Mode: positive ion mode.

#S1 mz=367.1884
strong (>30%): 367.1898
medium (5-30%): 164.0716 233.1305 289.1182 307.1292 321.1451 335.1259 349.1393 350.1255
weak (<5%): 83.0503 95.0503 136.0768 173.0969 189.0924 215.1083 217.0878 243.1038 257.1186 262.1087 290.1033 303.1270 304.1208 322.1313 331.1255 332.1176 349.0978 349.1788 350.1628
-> Neutral losses: NH3 to 350.1628, H2O to 349.1788, C2H7N to 322.1313, C2H6O to 321.1451. Best ion formula, uncertain: C18H27N2O6+. Another ion of the same compound would help confirm this. Estimated probability 0.74. RT = 233 s

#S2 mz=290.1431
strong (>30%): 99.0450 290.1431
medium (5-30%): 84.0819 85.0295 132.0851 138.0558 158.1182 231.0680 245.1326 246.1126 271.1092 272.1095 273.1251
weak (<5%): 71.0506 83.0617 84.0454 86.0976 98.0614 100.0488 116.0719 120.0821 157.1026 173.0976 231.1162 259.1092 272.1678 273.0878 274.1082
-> Best ion formula, uncertain: C13H24NO4S+. This scan alone may not settle the call. Estimated probability 0.84. RT = 234 s

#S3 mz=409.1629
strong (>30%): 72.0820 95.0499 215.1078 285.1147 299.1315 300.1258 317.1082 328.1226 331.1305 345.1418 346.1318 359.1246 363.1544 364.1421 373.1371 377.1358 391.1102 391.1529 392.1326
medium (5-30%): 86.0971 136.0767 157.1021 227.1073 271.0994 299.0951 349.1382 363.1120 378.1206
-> Neutral losses: H2O to 391.1529, CH5N to 378.1206, CH4O to 377.1358, CH3NO to 364.1421. Best ion formula, uncertain: C19H25N2O8+. This scan alone may not settle the call. Estimated probability 0.60. RT = 234 s

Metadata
Source given for the study: environmental samples
Study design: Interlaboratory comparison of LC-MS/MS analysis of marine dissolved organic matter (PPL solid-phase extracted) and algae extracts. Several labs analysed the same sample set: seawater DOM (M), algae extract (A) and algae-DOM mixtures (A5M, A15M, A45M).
Material: algae extract 45% in marine DOM
Method: laboratory 12
Extract: PPL solid-phase extraction
Study: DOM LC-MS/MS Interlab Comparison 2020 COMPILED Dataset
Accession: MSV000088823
